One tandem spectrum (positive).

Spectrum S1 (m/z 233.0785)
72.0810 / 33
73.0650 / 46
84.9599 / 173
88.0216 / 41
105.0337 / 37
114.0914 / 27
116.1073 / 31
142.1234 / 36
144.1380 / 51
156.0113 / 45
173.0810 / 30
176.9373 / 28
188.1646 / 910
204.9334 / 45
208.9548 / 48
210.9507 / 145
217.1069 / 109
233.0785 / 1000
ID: Reads as inorganic or metal-containing ion. A better scan would help confirm this. Observed at 2.2 min.

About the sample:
Acquired on: Q Exactive
Run type: blank
Method: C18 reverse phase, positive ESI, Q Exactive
Tags: SEED, untargeted metabolomics, fecal
